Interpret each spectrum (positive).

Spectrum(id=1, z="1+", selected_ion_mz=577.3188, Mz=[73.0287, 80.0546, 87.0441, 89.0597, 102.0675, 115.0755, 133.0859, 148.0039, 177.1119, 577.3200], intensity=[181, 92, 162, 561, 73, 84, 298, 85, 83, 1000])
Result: [M+Na]+ of C26H50O12; best candidate, uncertain: O=C(CCCCCCCCC(=O)OCCOCCOCCOCCO)OCCOCCOCCOCCO. Another ion of the same compound would help confirm this. It comes off at 4.3 min.
Peak formulas, by exact mass: 577.3200 C26H50NaO12+ (precursor) | 177.1119 C8H17O4+ | 115.0755 C6H11O2+ | 89.0597 C4H9O2+ | 87.0441 C4H7O2+ | 73.0287 C3H5O2+

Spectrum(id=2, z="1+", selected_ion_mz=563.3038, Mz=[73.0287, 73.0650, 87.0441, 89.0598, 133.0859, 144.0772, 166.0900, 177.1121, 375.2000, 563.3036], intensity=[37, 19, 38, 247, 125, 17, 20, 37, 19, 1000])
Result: Likely formula C25H48O12 ([M+Na]+, ion C25H48NaO12+). Another ion of the same compound would help confirm this. It comes off at 4.0 min.
Peak formulas, by exact mass: 563.3036 C25H48NaO12+ (precursor) | 177.1121 C8H17O4+ | 89.0598 C4H9O2+ | 87.0441 C4H7O2+ | 73.0650 C4H9O+ | 73.0287 C3H5O2+

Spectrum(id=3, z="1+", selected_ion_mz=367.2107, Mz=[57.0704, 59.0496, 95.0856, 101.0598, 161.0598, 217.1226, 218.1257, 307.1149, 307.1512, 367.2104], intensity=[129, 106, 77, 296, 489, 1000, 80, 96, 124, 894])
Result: Tentative composition C20H31O6+. It comes off at 4.1 min.
Peak formulas, by exact mass: 367.2104 C20H31O6+ (precursor) | 217.1226 C14H17O2+ | 161.0598 C10H9O2+ | 101.0598 C5H9O2+ | 95.0856 C7H11+ | 59.0496 C3H7O+ | 57.0704 C4H9+

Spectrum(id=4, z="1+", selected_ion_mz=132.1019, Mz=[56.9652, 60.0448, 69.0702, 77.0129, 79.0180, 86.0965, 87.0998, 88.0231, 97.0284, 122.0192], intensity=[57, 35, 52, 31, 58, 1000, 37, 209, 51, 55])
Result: Tentatively Leucine, CC(C)CC(N)C(=O)O or a related isomer (C6H13NO2, [M+H]+). It comes off at 4.1 min.
Candidates for C6H13NO2 [M+H]+, with the chance of each: Leucine, CC(C)CC(N)C(=O)O, p=0.50 | Isoleucine, CCC(C)C(N)C(=O)O, p=0.08 | Norleucine, CCCCC(N)C(=O)O, p=0.03 | something else, p=0.39
Peak formulas, by exact mass: 86.0965 C5H12N+ | 69.0702 C5H9+

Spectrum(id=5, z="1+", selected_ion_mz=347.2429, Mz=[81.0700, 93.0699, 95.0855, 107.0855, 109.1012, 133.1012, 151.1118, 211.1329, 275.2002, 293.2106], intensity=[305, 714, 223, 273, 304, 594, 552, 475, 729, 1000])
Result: Tentatively the lipid FA 18:1;O4 (C18H34O6, [M+H]+). It comes off at 4.3 min.
Peak formulas, by exact mass: 293.2106 C18H29O3+ | 275.2002 C18H27O2+ | 151.1118 C10H15O+ | 109.1012 C8H13+ | 107.0855 C8H11+ | 95.0855 C7H11+ | 93.0699 C7H9+ | 81.0700 C6H9+

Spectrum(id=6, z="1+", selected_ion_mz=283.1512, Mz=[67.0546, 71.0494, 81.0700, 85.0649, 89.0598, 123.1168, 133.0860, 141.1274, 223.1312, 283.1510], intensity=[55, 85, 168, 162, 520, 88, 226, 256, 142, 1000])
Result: Tentative composition C13H24NaO5+. It comes off at 4.0 min.
Peak formulas, by exact mass: 283.1510 C13H24NaO5+ (precursor) | 223.1312 C11H20NaO3+ | 141.1274 C9H17O+ | 123.1168 C9H15+ | 89.0598 C4H9O2+ | 85.0649 C5H9O+ | 81.0700 C6H9+ | 71.0494 C4H7O+ | 67.0546 C5H7+

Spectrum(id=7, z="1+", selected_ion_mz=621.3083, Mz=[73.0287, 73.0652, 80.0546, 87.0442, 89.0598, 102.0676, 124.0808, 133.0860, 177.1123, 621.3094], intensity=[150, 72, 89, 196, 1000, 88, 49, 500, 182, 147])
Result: Likely formula C27H50O14 ([M+Na]+, ion C27H50NaO14+). Another ion of the same compound would help confirm this. It comes off at 4.1 min.
Peak formulas, by exact mass: 621.3094 C27H50NaO14+ (precursor) | 177.1123 C8H17O4+ | 89.0598 C4H9O2+ | 87.0442 C4H7O2+ | 73.0652 C4H9O+ | 73.0287 C3H5O2+

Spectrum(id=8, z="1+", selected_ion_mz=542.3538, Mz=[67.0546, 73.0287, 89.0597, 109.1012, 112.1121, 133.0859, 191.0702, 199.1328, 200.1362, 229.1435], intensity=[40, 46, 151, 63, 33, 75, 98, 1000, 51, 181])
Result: Likely formula C25H48O11 ([M+NH4]+, ion C25H52NO11+). It comes off at 4.3 min.
Peak formulas, by exact mass: 229.1435 C12H21O4+ | 199.1328 C11H19O3+ | 191.0702 C11H11O3+ | 109.1012 C8H13+ | 89.0597 C4H9O2+ | 73.0287 C3H5O2+ | 67.0546 C5H7+

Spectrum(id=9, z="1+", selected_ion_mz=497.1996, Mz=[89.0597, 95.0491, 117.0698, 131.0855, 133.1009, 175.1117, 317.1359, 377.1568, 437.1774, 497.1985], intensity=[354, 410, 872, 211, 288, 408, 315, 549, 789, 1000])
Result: Likely formula C22H34O11 ([M+Na]+, ion C22H34NaO11+). It comes off at 4.4 min.
Peak formulas, by exact mass: 497.1985 C22H34NaO11+ (precursor) | 437.1774 C20H30NaO9+ | 377.1568 C18H26NaO7+ | 317.1359 C16H22NaO5+ | 175.1117 C12H15O+ | 131.0855 C10H11+ | 117.0698 C9H9+ | 95.0491 C6H7O+ | 89.0597 C4H9O2+

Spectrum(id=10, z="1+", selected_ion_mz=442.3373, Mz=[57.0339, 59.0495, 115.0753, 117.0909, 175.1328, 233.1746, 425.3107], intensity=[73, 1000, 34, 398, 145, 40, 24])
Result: Likely PPG (7), CC(O)COC(C)COC(C)COC(C)COC(C)COC(C)COC(C)CO (C21H44O8, [M+NH4]+). It comes off at 4.2 min.
Candidates for C21H44O8 [M+NH4]+, with the chance of each: PPG (7), CC(O)COC(C)COC(C)COC(C)COC(C)COC(C)COC(C)CO, p=0.86 | CC(O)COCC(C)OCC(C)OCC(C)OCC(C)OCC(C)OCC(C)O, p=0.03 | something else, p=0.11
Peak formulas, by exact mass: 175.1328 C9H19O3+ | 117.0909 C6H13O2+ | 59.0495 C3H7O+ | 57.0339 C3H5O+

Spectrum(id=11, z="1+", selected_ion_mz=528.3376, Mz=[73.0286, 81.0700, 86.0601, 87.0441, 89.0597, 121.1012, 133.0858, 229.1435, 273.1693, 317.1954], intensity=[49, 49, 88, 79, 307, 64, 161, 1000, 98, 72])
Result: Likely formula C24H46O11 ([M+NH4]+, ion C24H50NO11+). It comes off at 4.3 min.
Candidates for C24H46O11 [M+NH4]+, with the chance of each: O=C(O)CCCCCCCCC(=O)OCCOCCOCCOCCOCCOCCOCCO (in silico), p=0.10 | O=C(CCCCCCCCC(=O)OCCOCCOCCOCCO)OCCOCCOCCO (in silico), p=0.04 | something else, p=0.86
Peak formulas, by exact mass: 273.1693 C14H25O5+ | 229.1435 C12H21O4+ | 121.1012 C9H13+ | 89.0597 C4H9O2+ | 87.0441 C4H7O2+ | 81.0700 C6H9+ | 73.0286 C3H5O2+

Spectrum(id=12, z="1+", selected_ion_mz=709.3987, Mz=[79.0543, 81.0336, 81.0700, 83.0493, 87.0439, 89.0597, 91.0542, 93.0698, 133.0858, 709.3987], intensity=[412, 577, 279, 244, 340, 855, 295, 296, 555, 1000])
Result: Likely formula C32H62O15 ([M+Na]+, ion C32H62NaO15+). It comes off at 4.4 min.
Candidates for C32H62O15 [M+Na]+, with the chance of each: CCCCCCCC(=O)OCCOCCOCCOCCOCCOCCOCCOCCOCCOCCOCCOCC(=O)O, p=0.21 | CCCCC(CC)C(=O)OCCOCCOCCOCCOCCOCCOCCOCCOCCOCCOCCOCC(=O)O, p=0.15 | something else, p=0.64
Peak formulas, by exact mass: 709.3987 C32H62NaO15+ (precursor) | 93.0698 C7H9+ | 91.0542 C7H7+ | 89.0597 C4H9O2+ | 87.0439 C4H7O2+ | 83.0493 C5H7O+ | 81.0700 C6H9+ | 81.0336 C5H5O+ | 79.0543 C6H7+

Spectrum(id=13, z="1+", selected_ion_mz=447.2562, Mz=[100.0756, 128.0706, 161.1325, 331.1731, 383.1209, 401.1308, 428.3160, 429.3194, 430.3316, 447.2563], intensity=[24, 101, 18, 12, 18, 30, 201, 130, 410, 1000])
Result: Ion formula C20H40NaO9+; adduct and structure open. Another ion of the same compound would help confirm this. It comes off at 4.4 min.

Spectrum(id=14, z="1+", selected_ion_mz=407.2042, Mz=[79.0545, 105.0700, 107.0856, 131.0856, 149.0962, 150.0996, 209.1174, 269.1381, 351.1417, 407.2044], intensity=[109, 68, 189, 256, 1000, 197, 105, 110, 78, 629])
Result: Likely formula C20H32O7 ([M+Na]+, ion C20H32NaO7+). It comes off at 4.1 min.
Peak formulas, by exact mass: 407.2044 C20H32NaO7+ (precursor) | 351.1417 C16H24NaO7+ | 269.1381 C14H21O5+ | 209.1174 C12H17O3+ | 149.0962 C10H13O+ | 131.0856 C10H11+ | 107.0856 C8H11+ | 105.0700 C8H9+ | 79.0545 C6H7+

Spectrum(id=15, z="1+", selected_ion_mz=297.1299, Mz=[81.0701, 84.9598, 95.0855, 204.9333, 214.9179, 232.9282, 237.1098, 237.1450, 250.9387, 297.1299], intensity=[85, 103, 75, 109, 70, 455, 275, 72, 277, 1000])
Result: Tentative composition C13H22NaO6+. A better scan would help confirm this. It comes off at 4.2 min.

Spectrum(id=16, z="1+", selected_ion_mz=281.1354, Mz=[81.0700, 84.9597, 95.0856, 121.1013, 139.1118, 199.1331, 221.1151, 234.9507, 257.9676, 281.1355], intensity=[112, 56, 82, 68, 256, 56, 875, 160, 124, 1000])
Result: Likely metal adduct ion. It comes off at 4.1 min.

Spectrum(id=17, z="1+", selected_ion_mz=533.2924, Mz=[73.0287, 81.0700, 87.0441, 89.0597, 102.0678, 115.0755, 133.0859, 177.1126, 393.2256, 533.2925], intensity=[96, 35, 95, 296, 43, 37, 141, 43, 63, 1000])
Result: Likely formula C24H46O11 ([M+Na]+, ion C24H46NaO11+). Another ion of the same compound would help confirm this. It comes off at 4.3 min.
Peak formulas, by exact mass: 533.2925 C24H46NaO11+ (precursor) | 393.2256 C22H33O6+ | 177.1126 C8H17O4+ | 115.0755 C6H11O2+ | 89.0597 C4H9O2+ | 87.0441 C4H7O2+ | 81.0700 C6H9+ | 73.0287 C3H5O2+

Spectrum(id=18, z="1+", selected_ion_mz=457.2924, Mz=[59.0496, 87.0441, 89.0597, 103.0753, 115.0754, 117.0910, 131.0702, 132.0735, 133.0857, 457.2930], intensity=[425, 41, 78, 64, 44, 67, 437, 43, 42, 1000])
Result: Fragments with one fitting formula: 115.0754 C6H11O2+, 89.0597 C4H9O2+, 87.0441 C4H7O2+, 59.0496 C3H7O+. Often a marker: 89.0597 (polyethylene glycol unit); isomers are possible. Formula candidates: C28H41O5+ 0.19. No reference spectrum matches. It comes off at 4.2 min.

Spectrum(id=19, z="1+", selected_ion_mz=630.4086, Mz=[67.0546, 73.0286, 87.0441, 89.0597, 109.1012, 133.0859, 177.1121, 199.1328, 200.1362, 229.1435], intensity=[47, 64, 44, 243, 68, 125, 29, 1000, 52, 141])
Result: Tentative composition C29H60NO13+. It comes off at 4.4 min.
Peak formulas, by exact mass: 229.1435 C12H21O4+ | 199.1328 C11H19O3+ | 109.1012 C8H13+ | 89.0597 C4H9O2+ | 87.0441 C4H7O2+ | 73.0286 C3H5O2+ | 67.0546 C5H7+

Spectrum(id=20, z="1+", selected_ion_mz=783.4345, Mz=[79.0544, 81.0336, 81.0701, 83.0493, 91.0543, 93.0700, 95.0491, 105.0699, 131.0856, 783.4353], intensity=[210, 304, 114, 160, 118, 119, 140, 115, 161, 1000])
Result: Likely formula C35H68O17 ([M+Na]+, ion C35H68NaO17+). Another ion of the same compound would help confirm this. It comes off at 4.2 min.
Peak formulas, by exact mass: 783.4353 C35H68NaO17+ (precursor) | 131.0856 C10H11+ | 105.0699 C8H9+ | 95.0491 C6H7O+ | 93.0700 C7H9+ | 91.0543 C7H7+ | 83.0493 C5H7O+ | 81.0701 C6H9+ | 81.0336 C5H5O+ | 79.0544 C6H7+

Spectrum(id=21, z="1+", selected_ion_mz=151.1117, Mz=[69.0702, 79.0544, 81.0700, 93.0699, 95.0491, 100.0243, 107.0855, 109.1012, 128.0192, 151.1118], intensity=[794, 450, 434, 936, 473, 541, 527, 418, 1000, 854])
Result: Ion formula C10H15O+; adduct and structure open. It comes off at 4.3 min.
Peak formulas, by exact mass: 151.1118 C10H15O+ (precursor) | 109.1012 C8H13+ | 107.0855 C8H11+ | 95.0491 C6H7O+ | 93.0699 C7H9+ | 81.0700 C6H9+ | 79.0544 C6H7+ | 69.0702 C5H9+

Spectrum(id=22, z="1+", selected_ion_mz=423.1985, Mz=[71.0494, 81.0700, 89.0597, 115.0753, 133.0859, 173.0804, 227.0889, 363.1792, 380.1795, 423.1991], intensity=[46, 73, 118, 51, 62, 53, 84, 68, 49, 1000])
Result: Likely formula C20H32O8 ([M+Na]+, ion C20H32NaO8+). It comes off at 4.0 min.
Peak formulas, by exact mass: 423.1991 C20H32NaO8+ (precursor) | 380.1795 C18H29NaO7+• | 227.0889 C9H16NaO5+ | 173.0804 C8H13O4+ | 115.0753 C6H11O2+ | 89.0597 C4H9O2+ | 81.0700 C6H9+ | 71.0494 C4H7O+

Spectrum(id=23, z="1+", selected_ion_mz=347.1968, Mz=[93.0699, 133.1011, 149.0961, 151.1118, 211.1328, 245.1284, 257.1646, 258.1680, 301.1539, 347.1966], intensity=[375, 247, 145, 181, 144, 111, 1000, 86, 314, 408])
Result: Tentative composition C19H27N2O4+. A better scan would help confirm this. It comes off at 4.1 min.
Peak formulas, by exact mass: 347.1966 C19H27N2O4+ (precursor) | 301.1539 C17H21N2O3+ | 257.1646 C16H21N2O+ | 245.1284 C14H17N2O2+ | 211.1328 C12H19O3+ | 151.1118 C10H15O+ | 149.0961 C10H13O+ | 93.0699 C7H9+

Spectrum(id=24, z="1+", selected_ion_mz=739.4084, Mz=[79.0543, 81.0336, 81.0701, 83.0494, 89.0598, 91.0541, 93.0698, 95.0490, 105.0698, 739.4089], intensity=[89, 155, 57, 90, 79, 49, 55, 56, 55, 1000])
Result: Likely formula C33H64O16 ([M+Na]+, ion C33H64NaO16+). Another ion of the same compound would help confirm this. It comes off at 4.2 min.
Peak formulas, by exact mass: 739.4089 C33H64NaO16+ (precursor) | 105.0698 C8H9+ | 95.0490 C6H7O+ | 93.0698 C7H9+ | 91.0541 C7H7+ | 89.0598 C4H9O2+ | 83.0494 C5H7O+ | 81.0701 C6H9+ | 81.0336 C5H5O+ | 79.0543 C6H7+

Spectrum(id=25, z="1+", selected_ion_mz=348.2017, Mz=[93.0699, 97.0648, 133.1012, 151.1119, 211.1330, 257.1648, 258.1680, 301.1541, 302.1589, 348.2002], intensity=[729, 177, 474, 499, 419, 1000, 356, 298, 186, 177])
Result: Tentative composition C16H30NO7+. It comes off at 4.1 min.
Candidates for C16H26O7 [M+NH4]+, with the chance of each: p-Mentha-1,8-diene-6,7-diol 7-glucoside, C=C(C)C1CC=C(COC2OC(CO)C(O)C(O)C2O)C(O)C1, p=0.15 | CC(C)(O)C1C=CC=C(COC2OC(CO)C(O)C(O)C2O)C1, p=0.05 | something else, p=0.80
Peak formulas, by exact mass: 348.2002 C16H30NO7+ (precursor) | 302.1589 C14H24NO6+ | 211.1330 C12H19O3+ | 151.1119 C10H15O+ | 97.0648 C6H9O+ | 93.0699 C7H9+

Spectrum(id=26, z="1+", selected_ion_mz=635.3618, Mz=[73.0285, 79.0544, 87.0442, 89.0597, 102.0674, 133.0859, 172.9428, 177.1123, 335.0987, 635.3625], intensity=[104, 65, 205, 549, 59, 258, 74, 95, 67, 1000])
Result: Fragments with one fitting formula: 89.0597 C4H9O2+, 87.0442 C4H7O2+, 79.0544 C6H7+, 73.0285 C3H5O2+. Often a marker: 89.0597 (polyethylene glycol unit); isomers are possible. No formula scored well. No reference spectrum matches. It comes off at 4.4 min.

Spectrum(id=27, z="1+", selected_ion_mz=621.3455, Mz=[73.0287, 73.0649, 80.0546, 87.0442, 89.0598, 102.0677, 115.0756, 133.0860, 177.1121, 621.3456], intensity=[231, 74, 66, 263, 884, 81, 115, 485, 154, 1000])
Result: Tentative composition C28H54NaO13+. Another ion of the same compound would help confirm this. It comes off at 4.4 min.
Peak formulas, by exact mass: 621.3456 C28H54NaO13+ (precursor) | 177.1121 C8H17O4+ | 115.0756 C6H11O2+ | 89.0598 C4H9O2+ | 87.0442 C4H7O2+ | 73.0649 C4H9O+ | 73.0287 C3H5O2+

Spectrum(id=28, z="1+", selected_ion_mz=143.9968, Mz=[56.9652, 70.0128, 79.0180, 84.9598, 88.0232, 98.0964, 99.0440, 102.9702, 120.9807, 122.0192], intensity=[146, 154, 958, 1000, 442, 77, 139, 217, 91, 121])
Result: Likely inorganic or metal-containing ion. A better scan would help confirm this. It comes off at 4.4 min.

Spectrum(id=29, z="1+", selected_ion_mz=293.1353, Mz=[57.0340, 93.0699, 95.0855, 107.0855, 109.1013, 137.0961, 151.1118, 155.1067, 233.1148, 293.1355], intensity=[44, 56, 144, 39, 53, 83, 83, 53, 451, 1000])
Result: Tentative composition C14H22NaO5+. It comes off at 4.2 min.
Peak formulas, by exact mass: 293.1355 C14H22NaO5+ (precursor) | 233.1148 C12H18NaO3+ | 155.1067 C9H15O2+ | 151.1118 C10H15O+ | 137.0961 C9H13O+ | 109.1013 C8H13+ | 107.0855 C8H11+ | 95.0855 C7H11+ | 93.0699 C7H9+ | 57.0340 C3H5O+

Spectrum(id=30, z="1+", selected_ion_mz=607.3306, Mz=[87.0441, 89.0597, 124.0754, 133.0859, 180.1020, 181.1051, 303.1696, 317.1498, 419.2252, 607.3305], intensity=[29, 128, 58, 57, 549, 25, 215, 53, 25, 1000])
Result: Tentative composition C29H51O13+. A better scan would help confirm this. It comes off at 4.1 min.

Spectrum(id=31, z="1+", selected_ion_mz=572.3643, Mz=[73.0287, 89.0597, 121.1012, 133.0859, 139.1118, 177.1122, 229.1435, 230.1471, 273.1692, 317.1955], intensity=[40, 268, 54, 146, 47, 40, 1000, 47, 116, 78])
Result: [M+NH4]+ of C26H50O12; best candidate, uncertain: O=C(CCCCCCCCC(=O)OCCOCCOCCOCCO)OCCOCCOCCOCCO. It comes off at 4.3 min.
Candidates for C26H50O12 [M+NH4]+, with the chance of each: O=C(CCCCCCCCC(=O)OCCOCCOCCOCCO)OCCOCCOCCOCCO, p=0.66 | something else, p=0.34
Peak formulas, by exact mass: 273.1692 C14H25O5+ | 229.1435 C12H21O4+ | 139.1118 C9H15O+ | 121.1012 C9H13+ | 89.0597 C4H9O2+

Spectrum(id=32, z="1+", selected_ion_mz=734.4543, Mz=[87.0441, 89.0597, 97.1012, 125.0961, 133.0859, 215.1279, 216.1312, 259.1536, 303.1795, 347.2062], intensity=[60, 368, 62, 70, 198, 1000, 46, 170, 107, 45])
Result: Likely formula C33H64O16 ([M+NH4]+, ion C33H68NO16+). It comes off at 4.2 min.
Peak formulas, by exact mass: 347.2062 C17H31O7+ | 303.1795 C15H27O6+ | 259.1536 C13H23O5+ | 215.1279 C11H19O4+ | 125.0961 C8H13O+ | 97.1012 C7H13+ | 89.0597 C4H9O2+ | 87.0441 C4H7O2+

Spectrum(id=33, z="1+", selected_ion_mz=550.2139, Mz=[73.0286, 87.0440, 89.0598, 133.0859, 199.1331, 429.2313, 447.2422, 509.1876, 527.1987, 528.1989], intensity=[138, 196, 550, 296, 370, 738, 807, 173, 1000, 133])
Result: Fragments with one fitting formula: 89.0598 C4H9O2+, 87.0440 C4H7O2+, 73.0286 C3H5O2+. Often a marker: 89.0598 (polyethylene glycol unit); isomers are possible. No formula scored well. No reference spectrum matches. It comes off at 4.3 min.

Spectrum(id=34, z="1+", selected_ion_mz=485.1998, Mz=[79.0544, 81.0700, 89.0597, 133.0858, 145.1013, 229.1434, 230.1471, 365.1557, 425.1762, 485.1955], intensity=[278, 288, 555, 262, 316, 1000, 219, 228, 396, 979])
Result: Fragments with one fitting formula: 145.1013 C11H13+, 89.0597 C4H9O2+, 81.0700 C6H9+, 79.0544 C6H7+. Often a marker: 89.0597 (polyethylene glycol unit); isomers are possible. No formula scored well. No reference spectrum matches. It comes off at 4.2 min.

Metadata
Sample origin: Homo sapiens
Instrument: Q Exactive
Study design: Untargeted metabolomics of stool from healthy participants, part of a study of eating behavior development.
Clinical group: healthy
Method: C18 RP-UHPLC, Q Exactive, positive mode
Extract: ethanol-water (9:1)
Material: stool
Project: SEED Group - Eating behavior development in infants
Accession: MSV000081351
